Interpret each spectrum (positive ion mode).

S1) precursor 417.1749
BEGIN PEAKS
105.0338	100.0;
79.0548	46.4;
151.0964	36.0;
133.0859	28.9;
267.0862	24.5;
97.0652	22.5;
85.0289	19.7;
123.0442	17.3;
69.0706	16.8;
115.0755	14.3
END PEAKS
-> Best ion formula, uncertain: C19H29O10+. Energy setting: 27.5.
Peak formulas, by exact mass: 267.0862 C13H15O6+ | 151.0964 C6H15O4+ | 133.0859 C6H13O3+ | 123.0442 C7H7O2+ | 115.0755 C6H11O2+ | 105.0338 C7H5O+ | 97.0652 C6H9O+ | 85.0289 C4H5O2+ | 79.0548 C6H7+ | 69.0706 C5H9+

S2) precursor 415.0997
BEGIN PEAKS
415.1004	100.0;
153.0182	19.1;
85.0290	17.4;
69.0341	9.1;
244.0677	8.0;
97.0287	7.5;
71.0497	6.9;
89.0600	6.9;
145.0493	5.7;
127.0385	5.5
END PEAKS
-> By mass alone: 97.0287 C5H5O2+, 89.0600 C4H9O2+, 85.0290 C4H5O2+, 71.0497 C4H7O+, 69.0341 C4H5O+. No confident formula. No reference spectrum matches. Energy setting: 27.5.

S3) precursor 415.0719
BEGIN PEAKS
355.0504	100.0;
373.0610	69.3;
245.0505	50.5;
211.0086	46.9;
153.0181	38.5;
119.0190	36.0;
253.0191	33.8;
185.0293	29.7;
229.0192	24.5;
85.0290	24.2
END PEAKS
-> Losses from the precursor: C6H10O5 to 253.0191. By mass alone: 85.0290 C4H5O2+. No confident formula. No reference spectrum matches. Energy setting: 27.5.

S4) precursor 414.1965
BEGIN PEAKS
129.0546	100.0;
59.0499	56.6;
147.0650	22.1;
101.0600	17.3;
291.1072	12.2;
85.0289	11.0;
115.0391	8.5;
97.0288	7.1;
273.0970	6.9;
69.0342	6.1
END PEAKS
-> C16H32NO11+; most likely C16H28O11 as [M+NH4]+. No structure assigned. Energy setting: 27.5.
Peak formulas, by exact mass: 147.0650 C6H11O4+ | 129.0546 C6H9O3+ | 115.0391 C5H7O3+ | 101.0600 C5H9O2+ | 97.0288 C5H5O2+ | 85.0289 C4H5O2+ | 69.0342 C4H5O+ | 59.0499 C3H7O+

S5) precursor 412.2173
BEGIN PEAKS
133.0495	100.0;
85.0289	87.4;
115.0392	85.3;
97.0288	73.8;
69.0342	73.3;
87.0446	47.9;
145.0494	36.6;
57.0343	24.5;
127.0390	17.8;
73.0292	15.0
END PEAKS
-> [M+NH4]+ of C17H30O10; a weak lead is CC(C)=CCCOC1OC(COC2OCC(O)(CO)C2O)C(O)C(O)C1O or something close to it. Class: Fatty Acyls. Energy setting: 27.5.
Peak formulas, by exact mass: 145.0494 C6H9O4+ | 133.0495 C5H9O4+ | 127.0390 C6H7O3+ | 115.0392 C5H7O3+ | 97.0288 C5H5O2+ | 87.0446 C4H7O2+ | 85.0289 C4H5O2+ | 73.0292 C3H5O2+ | 69.0342 C4H5O+ | 57.0343 C3H5O+

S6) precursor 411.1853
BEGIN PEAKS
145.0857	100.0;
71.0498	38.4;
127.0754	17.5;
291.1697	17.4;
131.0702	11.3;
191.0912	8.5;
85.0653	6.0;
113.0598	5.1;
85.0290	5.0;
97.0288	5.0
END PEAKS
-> Best ion formula, uncertain: C17H31O11+. Energy setting: 27.5.
Peak formulas, by exact mass: 191.0912 C8H15O5+ | 145.0857 C7H13O3+ | 131.0702 C6H11O3+ | 127.0754 C7H11O2+ | 113.0598 C6H9O2+ | 97.0288 C5H5O2+ | 85.0653 C5H9O+ | 85.0290 C4H5O2+ | 71.0498 C4H7O+

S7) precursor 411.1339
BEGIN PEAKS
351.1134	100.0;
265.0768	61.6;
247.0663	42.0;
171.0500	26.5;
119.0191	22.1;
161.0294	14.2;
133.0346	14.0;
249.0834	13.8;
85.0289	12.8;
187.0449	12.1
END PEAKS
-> Losses from the precursor: C2H4O2 to 351.1134, C6H10O4 to 265.0768. By mass alone: 85.0289 C4H5O2+. No confident formula. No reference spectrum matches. Energy setting: 27.5.

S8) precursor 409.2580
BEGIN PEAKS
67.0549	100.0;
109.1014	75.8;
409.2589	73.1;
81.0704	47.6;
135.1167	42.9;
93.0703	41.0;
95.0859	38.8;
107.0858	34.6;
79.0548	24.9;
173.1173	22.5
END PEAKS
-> By mass alone: 173.1173 C9H17O3+, 135.1167 C10H15+, 109.1014 C8H13+, 107.0858 C8H11+, 95.0859 C7H11+, 93.0703 C7H9+, 81.0704 C6H9+, 79.0548 C6H7+. No confident formula. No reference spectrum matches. Energy setting: 27.5.

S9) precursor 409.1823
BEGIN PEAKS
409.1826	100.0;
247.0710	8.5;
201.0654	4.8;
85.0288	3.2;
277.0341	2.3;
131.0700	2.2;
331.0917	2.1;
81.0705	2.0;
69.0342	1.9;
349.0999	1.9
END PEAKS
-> By mass alone: 131.0700 C6H11O3+, 85.0288 C4H5O2+, 81.0705 C6H9+. No confident formula. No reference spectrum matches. Energy setting: 27.5.

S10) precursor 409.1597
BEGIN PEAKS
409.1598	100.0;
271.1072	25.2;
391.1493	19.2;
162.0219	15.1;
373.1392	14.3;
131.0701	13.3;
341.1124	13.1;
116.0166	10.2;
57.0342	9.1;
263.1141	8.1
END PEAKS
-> Losses from the precursor: H2O to 391.1493, 2 H2O to 373.1392. Candidate ion formulas, none certain: C20H26FN2O4S+ (score 0.70, explains 83%). If right, neutral C20H25FN2O4S, [M+H]+. Under C20H26FN2O4S+: main product ions: 391.1493 C20H24FN2O3S+, 373.1392 C20H22FN2O2S+, 341.1124 C19H18FN2OS+, 271.1072 C15H15N2O3+, 162.0219 C5H8NO3S+, 131.0701 C6H11O3+, 116.0166 C4H6NOS+, 57.0342 C3H5O+. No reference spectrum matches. Energy setting: 27.5.

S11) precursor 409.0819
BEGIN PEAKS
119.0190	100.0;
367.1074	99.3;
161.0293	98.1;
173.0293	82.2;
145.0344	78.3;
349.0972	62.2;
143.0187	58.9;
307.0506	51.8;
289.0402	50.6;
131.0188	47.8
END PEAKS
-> No confident formula. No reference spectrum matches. Energy setting: 27.5.

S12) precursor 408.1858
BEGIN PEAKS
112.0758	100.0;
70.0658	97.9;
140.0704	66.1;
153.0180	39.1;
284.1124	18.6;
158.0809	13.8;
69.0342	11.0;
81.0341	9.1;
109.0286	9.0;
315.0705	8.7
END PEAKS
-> Best ion formula, uncertain: C17H30NO10+. Energy setting: 27.5.
Peak formulas, by exact mass: 158.0809 C7H12NO3+ | 153.0180 C7H5O4+ | 140.0704 C7H10NO2+ | 112.0758 C6H10NO+ | 109.0286 C6H5O2+ | 81.0341 C5H5O+ | 70.0658 C4H8N+ | 69.0342 C4H5O+

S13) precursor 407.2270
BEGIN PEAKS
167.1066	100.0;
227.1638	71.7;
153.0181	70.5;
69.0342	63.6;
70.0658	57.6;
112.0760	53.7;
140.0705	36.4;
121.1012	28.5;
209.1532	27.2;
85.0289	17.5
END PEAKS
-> Losses from the precursor: C6H12O6 to 227.1638. By mass alone: 140.0705 C7H10NO2+, 121.1012 C9H13+, 112.0760 C6H10NO+, 85.0289 C4H5O2+. No confident formula. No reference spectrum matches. Energy setting: 27.5.

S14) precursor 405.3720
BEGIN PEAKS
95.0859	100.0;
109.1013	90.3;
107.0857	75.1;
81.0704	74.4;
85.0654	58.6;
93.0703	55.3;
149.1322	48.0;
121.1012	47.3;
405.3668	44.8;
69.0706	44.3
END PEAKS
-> Candidate ion formulas, none certain: C27H49O2+ (score 0.82, explains 79%). Under C27H49O2+: main product ions: 149.1322 C11H17+, 121.1012 C9H13+, 109.1013 C8H13+, 107.0857 C8H11+, 95.0859 C7H11+, 93.0703 C7H9+, 85.0654 C5H9O+, 81.0704 C6H9+, 69.0706 C5H9+. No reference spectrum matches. Energy setting: 27.5.

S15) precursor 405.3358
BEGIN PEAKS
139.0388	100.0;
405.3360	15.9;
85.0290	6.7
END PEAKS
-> C26H45O3+; most likely C26H44O3 as [M+H]+. No structure assigned. Energy setting: 27.5.
Peak formulas, by exact mass: 405.3360 precursor | 139.0388 C7H7O3+ | 85.0290 C4H5O2+

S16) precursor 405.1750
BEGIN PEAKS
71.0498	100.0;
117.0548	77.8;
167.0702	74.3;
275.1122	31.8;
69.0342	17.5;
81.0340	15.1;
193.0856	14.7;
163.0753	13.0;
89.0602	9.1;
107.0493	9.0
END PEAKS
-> C18H29O10+; most likely C18H28O10 as [M+H]+. No structure assigned. Energy setting: 27.5.
Peak formulas, by exact mass: 275.1122 C12H19O7+ | 193.0856 C11H13O3+ | 167.0702 C9H11O3+ | 163.0753 C10H11O2+ | 117.0548 C5H9O3+ | 107.0493 C7H7O+ | 89.0602 C4H9O2+ | 81.0340 C5H5O+ | 71.0498 C4H7O+ | 69.0342 C4H5O+

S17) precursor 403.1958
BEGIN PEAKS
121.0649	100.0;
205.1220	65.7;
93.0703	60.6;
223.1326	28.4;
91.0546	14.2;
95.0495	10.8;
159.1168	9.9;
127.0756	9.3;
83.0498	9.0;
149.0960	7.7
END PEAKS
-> C19H31O9+; most likely C19H30O9 as [M+H]+. No structure assigned. Energy setting: 27.5.
Peak formulas, by exact mass: 223.1326 C13H19O3+ | 205.1220 C13H17O2+ | 159.1168 C12H15+ | 149.0960 C10H13O+ | 127.0756 C7H11O2+ | 121.0649 C8H9O+ | 95.0495 C6H7O+ | 93.0703 C7H9+ | 91.0546 C7H7+ | 83.0498 C5H7O+

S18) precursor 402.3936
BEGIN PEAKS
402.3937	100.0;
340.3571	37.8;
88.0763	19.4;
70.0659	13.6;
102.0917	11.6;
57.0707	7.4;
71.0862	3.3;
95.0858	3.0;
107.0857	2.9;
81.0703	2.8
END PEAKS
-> [M+H]+ of C24H51NO3; a weak lead is 2-[2-(2-hydroxyethoxy)ethyl-octadecylamino]ethanol, CCCCCCCCCCCCCCCCCCN(CCO)CCOCCO or something close to it. Class: Organonitrogen compounds. Energy setting: 27.5.
Structure candidates for C24H51NO3 [M+H]+, most likely first: 2-[2-(2-hydroxyethoxy)ethyl-octadecylamino]ethanol, CCCCCCCCCCCCCCCCCCN(CCO)CCOCCO: 60% | not listed: 40%
Peak formulas, by exact mass: 402.3937 precursor | 340.3571 C22H46NO+ (loss of C2H6O2) | 107.0857 C8H11+ | 102.0917 C5H12NO+ | 95.0858 C7H11+ | 88.0763 C4H10NO+ | 81.0703 C6H9+ | 71.0862 C5H11+ | 70.0659 C4H8N+ | 57.0707 C4H9+

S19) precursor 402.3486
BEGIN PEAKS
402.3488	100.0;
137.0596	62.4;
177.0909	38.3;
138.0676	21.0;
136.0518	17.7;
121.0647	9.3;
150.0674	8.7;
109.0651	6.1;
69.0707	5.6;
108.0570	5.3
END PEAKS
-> By mass alone: 121.0647 C8H9O+, 109.0651 C7H9O+. No confident formula. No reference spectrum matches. Energy setting: 27.5.

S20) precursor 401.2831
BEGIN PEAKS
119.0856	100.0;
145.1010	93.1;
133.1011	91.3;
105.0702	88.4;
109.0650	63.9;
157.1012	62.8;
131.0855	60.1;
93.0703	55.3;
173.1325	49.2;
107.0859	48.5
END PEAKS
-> Candidate ion formulas, none certain: C29H37O+ (score 0.88, explains 96%). Under C29H37O+: fragment formulas: 173.1325 C13H17+, 157.1012 C12H13+, 145.1010 C11H13+, 133.1011 C10H13+, 131.0855 C10H11+, 119.0856 C9H11+, 109.0650 C7H9O+, 107.0859 C8H11+, 105.0702 C8H9+, 93.0703 C7H9+. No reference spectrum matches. Energy setting: 27.5.

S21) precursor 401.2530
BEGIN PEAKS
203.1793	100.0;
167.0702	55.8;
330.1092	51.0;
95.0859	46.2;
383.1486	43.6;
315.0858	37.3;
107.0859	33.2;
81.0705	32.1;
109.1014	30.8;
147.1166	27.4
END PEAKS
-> C21H37O7+; most likely C21H36O7 as [M+H]+. No structure assigned. Energy setting: 27.5.
Peak formulas, by exact mass: 203.1793 C15H23+ | 167.0702 C9H11O3+ | 147.1166 C11H15+ | 109.1014 C8H13+ | 107.0859 C8H11+ | 95.0859 C7H11+ | 81.0705 C6H9+

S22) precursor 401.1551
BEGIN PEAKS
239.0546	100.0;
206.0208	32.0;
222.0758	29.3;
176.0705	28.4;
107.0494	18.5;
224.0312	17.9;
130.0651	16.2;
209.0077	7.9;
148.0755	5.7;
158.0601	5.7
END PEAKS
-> Candidate ion formulas, none certain: C17H25N2O9+ (score 0.89, explains 91%). If right, neutral C17H24N2O9, [M+H]+. Under C17H25N2O9+: peaks explained: 239.0546 C11H11O6+, 222.0758 C11H12NO4+, 209.0077 C9H5O6+, 176.0705 C10H10NO2+, 158.0601 C10H8NO+, 148.0755 C9H10NO+, 130.0651 C9H8N+, 107.0494 C7H7O+. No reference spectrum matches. Energy setting: 27.5.

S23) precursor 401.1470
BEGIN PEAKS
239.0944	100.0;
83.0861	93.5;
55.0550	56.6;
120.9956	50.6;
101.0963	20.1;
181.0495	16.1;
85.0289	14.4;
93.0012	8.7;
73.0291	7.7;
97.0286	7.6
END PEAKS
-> Losses from the precursor: C6H10O5 to 239.0944. By mass alone: 101.0963 C6H13O+, 97.0286 C5H5O2+, 85.0289 C4H5O2+, 83.0861 C6H11+. No confident formula. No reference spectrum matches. Energy setting: 27.5.

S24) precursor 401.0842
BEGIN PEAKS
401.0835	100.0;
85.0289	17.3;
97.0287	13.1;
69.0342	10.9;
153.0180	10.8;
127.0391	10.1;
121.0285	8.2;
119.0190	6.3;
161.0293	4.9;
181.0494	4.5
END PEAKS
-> By mass alone: 127.0391 C6H7O3+, 97.0287 C5H5O2+, 85.0289 C4H5O2+. No confident formula. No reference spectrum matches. Energy setting: 27.5.

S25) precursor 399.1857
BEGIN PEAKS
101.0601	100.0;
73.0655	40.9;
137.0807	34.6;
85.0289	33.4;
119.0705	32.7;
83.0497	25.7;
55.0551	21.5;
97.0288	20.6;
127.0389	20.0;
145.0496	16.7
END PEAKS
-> C16H31O11+; most likely C16H30O11 as [M+H]+. No structure assigned. Energy setting: 27.5.
Peak formulas, by exact mass: 145.0496 C6H9O4+ | 137.0807 C5H13O4+ | 127.0389 C6H7O3+ | 119.0705 C5H11O3+ | 101.0601 C5H9O2+ | 97.0288 C5H5O2+ | 85.0289 C4H5O2+ | 83.0497 C5H7O+ | 73.0655 C4H9O+ | 55.0551 C4H7+

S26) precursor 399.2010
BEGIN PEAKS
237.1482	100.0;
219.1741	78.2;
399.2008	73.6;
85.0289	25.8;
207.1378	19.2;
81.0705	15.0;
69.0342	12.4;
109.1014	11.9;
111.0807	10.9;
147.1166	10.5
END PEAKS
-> C20H31O8+; most likely C20H30O8 as [M+H]+. No structure assigned. Energy setting: 27.5.
Peak formulas, by exact mass: 399.2008 precursor | 237.1482 C14H21O3+ | 219.1741 C15H23O+ | 207.1378 C13H19O2+ | 147.1166 C11H15+ | 111.0807 C7H11O+ | 109.1014 C8H13+ | 85.0289 C4H5O2+ | 81.0705 C6H9+ | 69.0342 C4H5O+

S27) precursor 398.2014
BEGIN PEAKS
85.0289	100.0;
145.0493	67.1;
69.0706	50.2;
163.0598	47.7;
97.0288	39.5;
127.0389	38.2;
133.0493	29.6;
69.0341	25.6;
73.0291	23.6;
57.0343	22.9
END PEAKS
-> [M+NH4]+ of C16H28O10; a weak lead is C=C(C)CCOC1OC(COC2OCC(O)C(O)C2O)C(O)C(O)C1O or something close to it. Class: Fatty Acyls. Energy setting: 27.5.
Peak formulas, by exact mass: 163.0598 C6H11O5+ | 145.0493 C6H9O4+ | 133.0493 C5H9O4+ | 127.0389 C6H7O3+ | 97.0288 C5H5O2+ | 85.0289 C4H5O2+ | 73.0291 C3H5O2+ | 69.0706 C5H9+ | 69.0341 C4H5O+ | 57.0343 C3H5O+

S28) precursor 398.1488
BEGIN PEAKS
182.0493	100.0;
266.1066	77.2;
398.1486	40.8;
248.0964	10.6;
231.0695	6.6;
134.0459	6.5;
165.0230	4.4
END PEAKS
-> [M+H]+ of C16H23N5O5S; best candidate, uncertain: 2-Methylthioribosyl-trans-zeatin, CSc1nc(NCC=C(C)CO)c2ncn(C3OC(CO)C(O)C3O)c2n1. Energy setting: 27.5.
Structure candidates for C16H23N5O5S [M+H]+, most likely first: 2-Methylthioribosyl-trans-zeatin, CSc1nc(NCC=C(C)CO)c2ncn(C3OC(CO)C(O)C3O)c2n1: 69% | not listed: 31%
Peak formulas, by exact mass: 398.1486 precursor | 266.1066 C11H16N5OS+ | 248.0964 C11H14N5S+ | 182.0493 C6H8N5S+ | 165.0230 C6H5N4S+

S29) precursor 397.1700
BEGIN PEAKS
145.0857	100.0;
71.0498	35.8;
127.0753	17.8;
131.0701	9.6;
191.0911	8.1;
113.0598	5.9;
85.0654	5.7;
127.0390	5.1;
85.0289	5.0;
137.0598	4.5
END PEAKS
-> C16H29O11+; most likely C16H28O11 as [M+H]+. No structure assigned. Energy setting: 27.5.
Peak formulas, by exact mass: 191.0911 C8H15O5+ | 145.0857 C7H13O3+ | 137.0598 C8H9O2+ | 131.0701 C6H11O3+ | 127.0753 C7H11O2+ | 127.0390 C6H7O3+ | 113.0598 C6H9O2+ | 85.0654 C5H9O+ | 85.0289 C4H5O2+ | 71.0498 C4H7O+

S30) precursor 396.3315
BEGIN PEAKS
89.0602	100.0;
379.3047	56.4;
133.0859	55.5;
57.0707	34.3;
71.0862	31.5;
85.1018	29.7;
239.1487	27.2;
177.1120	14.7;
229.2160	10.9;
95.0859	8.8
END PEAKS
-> [M+NH4]+ of C20H42O6; a weak lead is 2-[2-[2-[2-(2-decoxyethoxy)ethoxy]ethoxy]ethoxy]ethanol, CCCCCCCCCCOCCOCCOCCOCCOCCO or something close to it. Class: Organooxygen compounds. Energy setting: 27.5.
Structure candidates for C20H42O6 [M+NH4]+, most likely first: 2-[2-[2-[2-(2-decoxyethoxy)ethoxy]ethoxy]ethoxy]ethanol, CCCCCCCCCCOCCOCCOCCOCCOCCO: 51% | CCCCC(C)CCCCOCCOCCOCCOCCOCCO: 6% | CCCCCCC(C)CCOCCOCCOCCOCCOCCO: 5% | CC(C)CCCCCCCOCCOCCOCCOCCOCCO: 4% | CCCCCC(C)CCCOCCOCCOCCOCCOCCO: 4% | not listed: 30%
Peak formulas, by exact mass: 379.3047 C20H43O6+ (loss of NH3) | 239.1487 C10H23O6+ | 177.1120 C8H17O4+ | 133.0859 C6H13O3+ | 95.0859 C7H11+ | 89.0602 C4H9O2+ | 85.1018 C6H13+ | 71.0862 C5H11+ | 57.0707 C4H9+

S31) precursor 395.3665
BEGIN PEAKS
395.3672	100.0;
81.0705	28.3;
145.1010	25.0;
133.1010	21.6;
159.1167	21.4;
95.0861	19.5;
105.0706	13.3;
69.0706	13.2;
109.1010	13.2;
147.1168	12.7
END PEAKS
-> C29H47+; most likely C29H50O2 as [M+H-2H2O]+. No structure assigned. Class: Steroids and steroid derivatives. Energy setting: 27.5.
Peak formulas, by exact mass: 395.3672 precursor | 159.1167 C12H15+ | 147.1168 C11H15+ | 145.1010 C11H13+ | 133.1010 C10H13+ | 109.1010 C8H13+ | 105.0706 C8H9+ | 95.0861 C7H11+ | 81.0705 C6H9+ | 69.0706 C5H9+

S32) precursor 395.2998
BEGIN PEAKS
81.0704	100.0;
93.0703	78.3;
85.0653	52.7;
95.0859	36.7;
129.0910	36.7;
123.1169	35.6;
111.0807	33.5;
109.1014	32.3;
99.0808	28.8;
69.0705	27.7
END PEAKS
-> Candidate ion formulas, none certain: C20H43O7+ (score 0.61, explains 75%). If right, neutral C20H42O7, [M+H]+. Under C20H43O7+: fragment formulas: 129.0910 C7H13O2+, 123.1169 C9H15+, 111.0807 C7H11O+, 109.1014 C8H13+, 99.0808 C6H11O+, 95.0859 C7H11+, 93.0703 C7H9+, 85.0653 C5H9O+, 81.0704 C6H9+, 69.0705 C5H9+. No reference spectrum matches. Energy setting: 27.5.

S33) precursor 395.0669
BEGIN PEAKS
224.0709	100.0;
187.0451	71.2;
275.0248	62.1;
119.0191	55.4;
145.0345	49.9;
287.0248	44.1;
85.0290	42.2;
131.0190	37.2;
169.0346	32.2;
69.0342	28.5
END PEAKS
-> By mass alone: 85.0290 C4H5O2+. Candidate ion formulas, none certain: C18H16N2NaO5S+ (score 0.15, explains 89%). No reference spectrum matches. Energy setting: 27.5.

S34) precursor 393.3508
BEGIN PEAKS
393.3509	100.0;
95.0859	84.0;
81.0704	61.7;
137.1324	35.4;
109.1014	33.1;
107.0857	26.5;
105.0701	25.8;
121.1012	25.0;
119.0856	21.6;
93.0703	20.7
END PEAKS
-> Best ion formula, uncertain: C29H45+. Energy setting: 27.5.
Peak formulas, by exact mass: 393.3509 precursor | 137.1324 C10H17+ | 121.1012 C9H13+ | 119.0856 C9H11+ | 109.1014 C8H13+ | 107.0857 C8H11+ | 105.0701 C8H9+ | 95.0859 C7H11+ | 93.0703 C7H9+ | 81.0704 C6H9+

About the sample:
Source given for the study: Quercus aliena var. acutiserrata
Instrument: Q Exactive
Title: Reference metabolome of Quercus aliena var. acutiserrata, several tissues, redundant spectra removed
